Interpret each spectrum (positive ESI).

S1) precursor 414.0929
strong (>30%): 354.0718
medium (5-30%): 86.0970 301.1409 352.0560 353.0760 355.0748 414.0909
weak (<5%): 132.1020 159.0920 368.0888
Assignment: Losses from the precursor: C2H4O2 to 354.0718. Fragments with one fitting formula: 86.0970 C5H12N+. It comes off at 180 s.

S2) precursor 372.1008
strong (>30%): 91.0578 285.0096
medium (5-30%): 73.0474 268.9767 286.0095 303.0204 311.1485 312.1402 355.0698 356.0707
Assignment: Candidate ion formulas, none certain: C18H18N3O4S+ (39% of fragment height). It comes off at 187 s.

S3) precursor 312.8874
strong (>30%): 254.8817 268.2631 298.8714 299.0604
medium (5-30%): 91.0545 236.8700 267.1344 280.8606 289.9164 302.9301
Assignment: Fragments with one fitting formula: 91.0545 C7H7+. It comes off at 204 s.

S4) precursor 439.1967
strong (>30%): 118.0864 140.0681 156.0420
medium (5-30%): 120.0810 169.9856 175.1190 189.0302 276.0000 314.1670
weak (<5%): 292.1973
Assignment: Fragments with one fitting formula: 120.0810 C8H10N+, 118.0864 C5H12NO2+. It comes off at 47 s.

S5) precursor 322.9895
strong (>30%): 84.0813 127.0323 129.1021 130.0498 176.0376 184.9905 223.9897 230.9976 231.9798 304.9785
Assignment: Fragments with one fitting formula: 84.0813 C5H10N+. It comes off at 57 s.

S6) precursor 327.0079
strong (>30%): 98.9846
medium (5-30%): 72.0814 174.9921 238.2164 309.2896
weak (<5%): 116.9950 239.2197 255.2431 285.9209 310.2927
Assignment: Ion formula probably C9H19Cl3O4P+. It comes off at 90 s.

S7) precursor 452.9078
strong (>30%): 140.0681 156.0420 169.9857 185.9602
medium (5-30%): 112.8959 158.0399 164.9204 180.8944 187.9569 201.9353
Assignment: Reads as inorganic or metal-containing ion. It comes off at 41 s.

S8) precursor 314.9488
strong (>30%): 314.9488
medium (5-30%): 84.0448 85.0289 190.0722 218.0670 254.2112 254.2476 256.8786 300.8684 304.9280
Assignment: Fragments with one fitting formula: 85.0289 C4H5O2+, 84.0448 C4H6NO+. It comes off at 106 s.

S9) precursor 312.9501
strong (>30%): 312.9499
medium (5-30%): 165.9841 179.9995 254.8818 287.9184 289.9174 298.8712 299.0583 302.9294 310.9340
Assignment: Not annotated. It comes off at 94 s.

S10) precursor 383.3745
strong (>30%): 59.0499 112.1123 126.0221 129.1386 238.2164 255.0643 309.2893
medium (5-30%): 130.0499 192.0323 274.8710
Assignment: Ion formula probably C22H47N4O+. It comes off at 93 s.

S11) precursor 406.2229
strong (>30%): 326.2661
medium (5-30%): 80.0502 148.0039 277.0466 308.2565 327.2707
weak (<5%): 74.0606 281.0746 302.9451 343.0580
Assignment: Losses from the precursor: SO3 to 326.2661. Fragments with one fitting formula: 80.0502 C5H6N+. It comes off at 251 s.

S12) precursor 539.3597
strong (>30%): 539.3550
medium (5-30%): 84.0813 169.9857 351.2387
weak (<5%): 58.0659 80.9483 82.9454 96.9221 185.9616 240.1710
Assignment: Fragments with one fitting formula: 84.0813 C5H10N+. It comes off at 37 s.

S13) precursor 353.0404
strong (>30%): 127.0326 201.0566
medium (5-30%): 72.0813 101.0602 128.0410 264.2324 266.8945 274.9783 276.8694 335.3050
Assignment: Fragments with one fitting formula: 101.0602 C5H9O2+, 72.0813 C4H10N+. It comes off at 152 s.

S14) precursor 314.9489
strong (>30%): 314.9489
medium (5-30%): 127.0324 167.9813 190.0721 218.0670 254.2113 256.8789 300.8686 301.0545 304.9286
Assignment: Not annotated. It comes off at 76 s.

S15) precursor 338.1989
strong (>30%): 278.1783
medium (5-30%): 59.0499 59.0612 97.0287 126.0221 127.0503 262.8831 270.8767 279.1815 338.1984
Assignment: Candidate ion formulas, none certain: C15H32NO5S+ (44% of fragment height). Losses from the precursor: C2H4O2 to 278.1783. Fragments with one fitting formula: 127.0503 C5H7N2O2+, 97.0287 C5H5O2+. It comes off at 217 s.

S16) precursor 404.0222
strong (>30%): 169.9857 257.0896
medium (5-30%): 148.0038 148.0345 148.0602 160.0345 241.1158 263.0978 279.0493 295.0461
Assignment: No annotation. It comes off at 50 s.

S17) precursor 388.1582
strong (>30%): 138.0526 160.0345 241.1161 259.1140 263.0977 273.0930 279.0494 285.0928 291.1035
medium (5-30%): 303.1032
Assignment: No confident match or formula. It comes off at 52 s.

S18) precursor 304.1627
strong (>30%): 72.0815 [C4H10N+] 143.1180 [C7H15N2O+] 175.1193 [C6H15N4O2+] 204.0179 213.9294 222.0285 304.1612 [C11H22N5O5+ precursor]
medium (5-30%): 86.0969 [C5H12N+] 118.0865 [C5H12NO2+] 286.1512 [C11H20N5O4+ (loss of H2O)]
Assignment: Ion formula probably C11H22N5O5+. This scan alone may not settle the call. It comes off at 52 s.

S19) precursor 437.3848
strong (>30%): 58.0659 [C3H8N+] 70.0657 [C4H8N+] 72.0813 [C4H10N+] 84.0812 [C5H10N+] 86.0968 [C5H12N+] 120.0810 [C8H10N+] 129.1023 [C6H13N2O+] 294.2422 [C16H30N4O+•] 314.9520 323.2698 [C19H35N2O2+]
Assignment: Ion formula probably C25H49N4O2+. It comes off at 82 s.

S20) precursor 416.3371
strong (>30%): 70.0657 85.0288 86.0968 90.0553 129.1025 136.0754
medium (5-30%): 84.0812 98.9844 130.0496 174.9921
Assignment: Fragments with one fitting formula: 129.1025 C6H13N2O+, 90.0553 C3H8NO2+, 86.0968 C5H12N+, 85.0288 C4H5O2+, 84.0812 C5H10N+, 70.0657 C4H8N+. It comes off at 121 s.

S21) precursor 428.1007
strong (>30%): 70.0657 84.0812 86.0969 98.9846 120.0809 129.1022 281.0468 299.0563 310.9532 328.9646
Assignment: Fragments with one fitting formula: 129.1022 C6H13N2O+, 120.0809 C8H10N+, 86.0969 C5H12N+, 84.0812 C5H10N+, 70.0657 C4H8N+. It comes off at 70 s.

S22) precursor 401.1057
strong (>30%): 127.0324 [C5H7N2S+] 168.0767 [C7H10N3O2+] 202.0646 [C7H12N3O2S+] 338.0767 401.1070 [C14H21N6O4S2+ precursor]
medium (5-30%): 201.0568 234.0366 [C7H12N3O2S2+] 298.9506 301.1264 [C11H21N6S2+ (loss of C3O4)] 342.0869
Assignment: Ion formula probably C14H21N6O4S2+. It comes off at 243 s.
Structure candidates for C14H20N6O4S2 [M+H]+, most likely first: 0.34 ovothiol A disulfide, Cn1cnc(SSc2ncn(C)c2CC(N)C(=O)O)c1CC(N)C(=O)O | 0.19 Cn1cnc(CC(N)C(=O)O)c1SSc1c(CC(N)C(=O)O)ncn1C | 0.47 something else

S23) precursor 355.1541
strong (>30%): 58.0659 [C3H8N+] 91.0578 [C4H11S+] 97.0287 [C5H5O2+] 127.0323 [C5H7N2S+] 136.0617 [C5H6N5+] 250.0930 285.0096
medium (5-30%): 129.0286 252.9451 298.0977 [C11H16N5O3S+ (loss of C3H7N)]
Assignment: The ion is C14H23N6O3S+. Class: 5'-deoxyribonucleosides. It comes off at 91 s.

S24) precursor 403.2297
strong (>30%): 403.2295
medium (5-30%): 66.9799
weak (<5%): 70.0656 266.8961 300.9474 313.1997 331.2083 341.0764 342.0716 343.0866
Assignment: Fragments with one fitting formula: 70.0656 C4H8N+. It comes off at 251 s.

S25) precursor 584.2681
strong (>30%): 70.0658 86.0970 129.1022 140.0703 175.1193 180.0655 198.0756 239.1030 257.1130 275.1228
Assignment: Fragments with one fitting formula: 129.1022 C6H13N2O+, 86.0970 C5H12N+, 70.0658 C4H8N+. It comes off at 54 s.

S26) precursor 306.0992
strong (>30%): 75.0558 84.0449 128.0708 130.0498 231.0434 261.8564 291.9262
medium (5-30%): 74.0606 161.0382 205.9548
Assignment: Fragments with one fitting formula: 130.0498 C5H8NO3+, 128.0708 C6H10NO2+, 84.0449 C4H6NO+, 75.0558 C2H7N2O+, 74.0606 C3H8NO+. It comes off at 97 s.

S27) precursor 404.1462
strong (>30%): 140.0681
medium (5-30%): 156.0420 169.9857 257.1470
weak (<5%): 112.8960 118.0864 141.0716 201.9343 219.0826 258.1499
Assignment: Candidate ion formulas, none certain: C14H27N3NaO7S+ (75% of fragment height). It comes off at 45 s.

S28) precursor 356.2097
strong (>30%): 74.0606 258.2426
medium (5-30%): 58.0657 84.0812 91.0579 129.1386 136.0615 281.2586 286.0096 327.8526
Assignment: Fragments with one fitting formula: 129.1386 C7H17N2+, 84.0812 C5H10N+, 74.0606 C3H8NO+, 58.0657 C3H8N+. It comes off at 114 s.

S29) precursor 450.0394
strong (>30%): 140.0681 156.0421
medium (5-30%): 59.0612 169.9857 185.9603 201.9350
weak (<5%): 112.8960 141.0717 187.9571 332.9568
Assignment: Candidate ion formulas, none certain: C16H17N3NaO7S2+ (74% of fragment height). It comes off at 40 s.

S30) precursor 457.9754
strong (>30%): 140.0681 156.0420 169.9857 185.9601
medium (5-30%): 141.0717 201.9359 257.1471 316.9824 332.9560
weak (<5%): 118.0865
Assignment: Reads as inorganic or metal-containing ion. It comes off at 46 s.

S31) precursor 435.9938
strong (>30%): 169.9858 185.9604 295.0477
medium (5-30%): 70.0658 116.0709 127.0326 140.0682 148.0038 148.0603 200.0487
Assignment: Fragments with one fitting formula: 116.0709 C5H10NO2+, 70.0658 C4H8N+. It comes off at 50 s.

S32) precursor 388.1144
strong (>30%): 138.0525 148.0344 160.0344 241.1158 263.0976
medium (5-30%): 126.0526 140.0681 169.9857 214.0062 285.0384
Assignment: No annotation. It comes off at 49 s.

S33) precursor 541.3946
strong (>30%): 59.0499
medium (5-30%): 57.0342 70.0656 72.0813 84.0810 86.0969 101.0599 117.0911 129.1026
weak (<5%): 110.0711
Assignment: Fragments with one fitting formula: 129.1026 C6H13N2O+, 117.0911 C6H13O2+, 101.0599 C5H9O2+, 86.0969 C5H12N+, 84.0810 C5H10N+, 72.0813 C4H10N+, 70.0656 C4H8N+, 57.0342 C3H5O+. It comes off at 90 s.

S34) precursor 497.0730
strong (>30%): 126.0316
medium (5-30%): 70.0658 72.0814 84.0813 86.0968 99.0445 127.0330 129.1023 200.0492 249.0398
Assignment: Fragments with one fitting formula: 129.1023 C6H13N2O+, 99.0445 C5H7O2+, 86.0968 C5H12N+, 84.0813 C5H10N+, 72.0814 C4H10N+, 70.0658 C4H8N+. It comes off at 81 s.

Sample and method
Organism: Bathymodiolus gladius
Instrument: Q Exactive
Study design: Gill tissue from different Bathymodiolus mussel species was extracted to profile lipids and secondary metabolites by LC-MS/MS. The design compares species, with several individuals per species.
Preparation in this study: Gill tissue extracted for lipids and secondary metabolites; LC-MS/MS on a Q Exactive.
Material: gill tissue
Study: Bathymodiolus comp
